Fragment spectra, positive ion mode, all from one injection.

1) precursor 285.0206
Very strong: [108.045 [C6H6NO+], 156.011 [C6H6NO2S+]]
Strong: [92.050 [C6H6N+], 210.884, 233.900, 261.894, 285.021 [C10H10ClN4O2S+ precursor]]
Medium: [55.935, 65.039 [C5H5+], 68.050 [C4H6N+], 110.060 [C6H8NO+], 115.964, 116.972, 220.906, 228.894, 238.878, 243.882]
Weak: [57.080, 90.948, 91.028, 103.964, 130.017, 220.868, 256.888, 279.908]
Annotation: [M+H]+ of C10H9ClN4O2S; a weak lead is Sulfachloropyridazine, Nc1ccc(S(=O)(=O)Nc2ccc(Cl)nn2)cc1 or something close to it. Retention time: 3.5 min.
Ranked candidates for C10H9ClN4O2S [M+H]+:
  Sulfachloropyridazine, Nc1ccc(S(=O)(=O)Nc2ccc(Cl)nn2)cc1: 34%
  Sulfaclozine, Nc1ccc(S(=O)(=O)Nc2cncc(Cl)n2)cc1: 21%
  other: 45%

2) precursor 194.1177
Very strong: [135.044 [C8H7O2+], 194.118 [C11H16NO2+ precursor]]
Strong: [58.066 [C3H8N+]]
Medium: [107.049 [C7H7O+]]
Weak: [149.059, 176.070]
Annotation: [M]+ of C11H16NO2; a weak lead is (4-carboxyphenyl)methyl-trimethylazanium, C[N+](C)(C)Cc1ccc(C(=O)O)cc1 or something close to it. Retention time: 7.5 min.
Ranked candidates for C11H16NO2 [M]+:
  (4-carboxyphenyl)methyl-trimethylazanium, C[N+](C)(C)Cc1ccc(C(=O)O)cc1: 35%
  (3-carboxyphenyl)methyl-trimethylazanium, C[N+](C)(C)Cc1cccc(C(=O)O)c1: 6%
  other: 59%

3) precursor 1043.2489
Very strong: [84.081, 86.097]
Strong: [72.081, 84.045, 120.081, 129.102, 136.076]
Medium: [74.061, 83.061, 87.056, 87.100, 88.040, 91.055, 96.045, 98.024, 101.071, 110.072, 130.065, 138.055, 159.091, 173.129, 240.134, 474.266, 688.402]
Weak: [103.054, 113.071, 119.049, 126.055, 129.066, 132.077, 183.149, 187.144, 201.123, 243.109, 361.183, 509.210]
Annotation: Fragments with one fitting formula: 159.091 C10H11N2+, 130.065 C9H8N+, 120.081 C8H10N+, 110.072 C5H8N3+, 101.071 C4H9N2O+, 98.024 C4H4NO2+, 96.045 C5H6NO+, 91.055 C7H7+, 88.040 C3H6NO2+, 87.056 C3H7N2O+, 86.097 C5H12N+, 84.081 C5H10N+, 84.045 C4H6NO+, 83.061 C4H7N2+, 74.061 C3H8NO+, 72.081 C4H10N+. Often a marker: 120.081 (phenylalanine immonium), 86.097 (leucine or isoleucine immonium), 84.081 (lysine or pipecolate immonium); isomers are possible. Retention time: 5.1 min.

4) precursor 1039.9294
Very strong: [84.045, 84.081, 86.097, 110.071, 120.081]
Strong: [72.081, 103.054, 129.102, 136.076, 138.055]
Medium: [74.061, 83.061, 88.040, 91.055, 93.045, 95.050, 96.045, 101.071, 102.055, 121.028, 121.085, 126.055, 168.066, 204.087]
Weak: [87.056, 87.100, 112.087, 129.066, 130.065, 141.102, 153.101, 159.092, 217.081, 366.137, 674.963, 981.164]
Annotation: Fragments with one fitting formula: 120.081 C8H10N+, 110.071 C5H8N3+, 103.054 C8H7+, 102.055 C4H8NO2+, 101.071 C4H9N2O+, 96.045 C5H6NO+, 95.050 C6H7O+, 93.045 C5H5N2+, 91.055 C7H7+, 88.040 C3H6NO2+, 86.097 C5H12N+, 84.081 C5H10N+, 84.045 C4H6NO+, 83.061 C4H7N2+, 74.061 C3H8NO+, 72.081 C4H10N+. Often a marker: 120.081 (phenylalanine immonium), 110.071 (histidine immonium), 91.055 (benzyl or tropylium); isomers are possible. Retention time: 5.5 min.

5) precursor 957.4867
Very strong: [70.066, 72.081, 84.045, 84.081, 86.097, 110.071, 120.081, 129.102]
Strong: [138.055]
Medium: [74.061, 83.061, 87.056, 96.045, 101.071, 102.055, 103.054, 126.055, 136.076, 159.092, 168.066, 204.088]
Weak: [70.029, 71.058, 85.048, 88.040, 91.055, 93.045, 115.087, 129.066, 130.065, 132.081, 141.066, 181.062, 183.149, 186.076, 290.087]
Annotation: Fragments with one fitting formula: 159.092 C10H11N2+, 136.076 C8H10NO+, 120.081 C8H10N+, 110.071 C5H8N3+, 103.054 C8H7+, 102.055 C4H8NO2+, 101.071 C4H9N2O+, 96.045 C5H6NO+, 87.056 C3H7N2O+, 86.097 C5H12N+, 84.081 C5H10N+, 84.045 C4H6NO+, 83.061 C4H7N2+, 74.061 C3H8NO+, 72.081 C4H10N+, 70.066 C4H8N+. Often a marker: 136.076 (tyrosine immonium), 120.081 (phenylalanine immonium), 110.071 (histidine immonium); isomers are possible. Retention time: 5.2 min.

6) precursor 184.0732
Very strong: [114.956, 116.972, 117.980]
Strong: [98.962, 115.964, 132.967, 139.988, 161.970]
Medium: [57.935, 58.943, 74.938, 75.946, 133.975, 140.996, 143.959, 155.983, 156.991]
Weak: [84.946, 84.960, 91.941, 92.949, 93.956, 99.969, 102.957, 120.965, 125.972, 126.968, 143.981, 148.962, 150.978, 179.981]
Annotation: The ion is C5H15NO4P+. Possibly formed in the source. Some main peaks are unassigned, so the spectrum may be mixed. Retention time: 7.8 min.

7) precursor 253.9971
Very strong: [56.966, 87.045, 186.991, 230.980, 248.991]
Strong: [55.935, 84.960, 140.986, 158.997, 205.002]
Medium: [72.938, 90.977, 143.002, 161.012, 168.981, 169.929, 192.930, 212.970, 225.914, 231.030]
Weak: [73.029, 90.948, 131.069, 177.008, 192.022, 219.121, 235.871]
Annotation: Reads as calcium adduct ion (CaC8H8NO6+). Retention time: 0.6 min.

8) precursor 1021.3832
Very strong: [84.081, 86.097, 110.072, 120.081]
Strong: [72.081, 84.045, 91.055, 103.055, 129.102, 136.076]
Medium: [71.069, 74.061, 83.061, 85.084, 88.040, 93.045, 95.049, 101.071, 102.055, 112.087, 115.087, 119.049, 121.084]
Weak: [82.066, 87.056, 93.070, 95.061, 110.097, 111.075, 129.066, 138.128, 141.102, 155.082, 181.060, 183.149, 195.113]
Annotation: Fragments with one fitting formula: 120.081 C8H10N+, 115.087 C5H11N2O+, 112.087 C5H10N3+, 110.072 C5H8N3+, 103.055 C8H7+, 102.055 C4H8NO2+, 101.071 C4H9N2O+, 95.049 C6H7O+, 93.045 C5H5N2+, 91.055 C7H7+, 88.040 C3H6NO2+, 86.097 C5H12N+, 84.081 C5H10N+, 84.045 C4H6NO+, 83.061 C4H7N2+, 74.061 C3H8NO+, 72.081 C4H10N+. Often a marker: 120.081 (phenylalanine immonium), 110.072 (histidine immonium), 91.055 (benzyl or tropylium); isomers are possible. Retention time: 4.6 min.

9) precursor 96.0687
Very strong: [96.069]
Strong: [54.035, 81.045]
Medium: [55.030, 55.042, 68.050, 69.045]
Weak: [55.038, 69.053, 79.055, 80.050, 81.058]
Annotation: Fragments with one fitting formula: 81.045 C4H5N2+, 69.045 C3H5N2+, 68.050 C4H6N+, 55.030 C2H3N2+, 54.035 C3H4N+. Retention time: 9.7 min.

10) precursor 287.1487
Very strong: [113.060 [C6H9O2+]]
Strong: [139.006]
Medium: [60.893, 69.034 [C4H5O+], 129.010, 174.961, 218.148]
Weak: [102.890, 135.918]
Annotation: Tentatively C=C(C)C(=O)OCCOCCOCCOC(=O)C(=C)C (C14H22O6, [M+H]+). Retention time: 0.2 min.
Ranked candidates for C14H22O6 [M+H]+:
  C=C(C)C(=O)OCCOCCOCCOC(=O)C(=C)C: 63%
  other: 37%

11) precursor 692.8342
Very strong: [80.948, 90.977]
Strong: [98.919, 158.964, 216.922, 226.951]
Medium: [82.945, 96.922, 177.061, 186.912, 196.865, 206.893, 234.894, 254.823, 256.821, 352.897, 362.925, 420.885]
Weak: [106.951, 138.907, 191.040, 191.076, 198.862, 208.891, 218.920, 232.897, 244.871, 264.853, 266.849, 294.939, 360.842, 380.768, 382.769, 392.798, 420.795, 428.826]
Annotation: Reads as inorganic or metal-containing ion. Retention time: 0.3 min.

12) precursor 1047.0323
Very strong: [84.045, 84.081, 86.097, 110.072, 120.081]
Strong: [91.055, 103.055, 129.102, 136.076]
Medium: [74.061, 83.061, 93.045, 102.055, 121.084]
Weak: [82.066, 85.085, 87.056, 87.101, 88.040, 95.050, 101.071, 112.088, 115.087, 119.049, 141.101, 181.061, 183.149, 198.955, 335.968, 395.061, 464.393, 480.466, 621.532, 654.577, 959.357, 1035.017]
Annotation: Fragments with one fitting formula: 136.076 C8H10NO+, 120.081 C8H10N+, 110.072 C5H8N3+, 103.055 C8H7+, 102.055 C4H8NO2+, 93.045 C5H5N2+, 91.055 C7H7+, 86.097 C5H12N+, 84.081 C5H10N+, 84.045 C4H6NO+, 83.061 C4H7N2+, 74.061 C3H8NO+. Often a marker: 136.076 (tyrosine immonium), 120.081 (phenylalanine immonium), 110.072 (histidine immonium); isomers are possible. Retention time: 4.7 min.

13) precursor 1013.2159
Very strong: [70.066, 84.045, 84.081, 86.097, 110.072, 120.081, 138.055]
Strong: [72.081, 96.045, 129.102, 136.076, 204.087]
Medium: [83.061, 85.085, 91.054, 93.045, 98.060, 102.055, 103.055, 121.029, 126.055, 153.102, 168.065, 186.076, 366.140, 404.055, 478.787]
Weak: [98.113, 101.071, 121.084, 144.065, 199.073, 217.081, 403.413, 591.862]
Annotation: Fragments with one fitting formula: 120.081 C8H10N+, 110.072 C5H8N3+, 103.055 C8H7+, 102.055 C4H8NO2+, 98.060 C5H8NO+, 96.045 C5H6NO+, 93.045 C5H5N2+, 91.054 C7H7+, 86.097 C5H12N+, 84.081 C5H10N+, 84.045 C4H6NO+, 83.061 C4H7N2+, 72.081 C4H10N+, 70.066 C4H8N+. Often a marker: 120.081 (phenylalanine immonium), 110.072 (histidine immonium), 91.054 (benzyl or tropylium); isomers are possible. Retention time: 5.1 min.

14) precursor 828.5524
Very strong: [86.097 [C5H12N+], 146.982 [C2H5NaO4P+], 645.485, 769.477 [C43H71NaO8P+]]
Strong: [67.055 [C5H7+], 184.074, 828.550 [C46H80NNaO8P+ precursor]]
Medium: [71.074, 71.086 [C5H11+], 79.055 [C6H7+], 81.070 [C6H9+], 91.055 [C7H7+], 93.070 [C7H9+], 95.086 [C7H11+], 105.070 [C8H9+], 109.101 [C8H13+], 623.500]
Weak: [70.062, 70.066, 71.959, 83.050, 85.102 [C6H13+], 117.070 [C9H9+], 119.085 [C9H11+], 124.948, 125.000, 129.070, 131.086 [C10H11+], 197.115, 221.196, 319.779, 399.417, 587.870]
Annotation: Ion C46H80NNaO8P+, likely [M+Na]+ of C46H80NO8P; structure open. Likely class: Glycerophospholipids. Retention time: 6.7 min.

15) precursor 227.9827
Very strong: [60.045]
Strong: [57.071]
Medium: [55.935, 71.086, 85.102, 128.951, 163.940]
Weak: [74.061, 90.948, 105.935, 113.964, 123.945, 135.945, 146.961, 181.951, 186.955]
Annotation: Fragments with one fitting formula: 60.045 C2H6NO+. Retention time: 2.1 min.

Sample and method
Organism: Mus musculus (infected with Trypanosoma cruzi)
Acquired on: Q Exactive
Health: acute Chagas disease
Treatment: vehicle
Latitude and longitude as deposited: 35.19 N, 97.44 W
Material: blood plasma
Method: polar C18, positive mode, Q Exactive
Extract: methanol (100%)
Project: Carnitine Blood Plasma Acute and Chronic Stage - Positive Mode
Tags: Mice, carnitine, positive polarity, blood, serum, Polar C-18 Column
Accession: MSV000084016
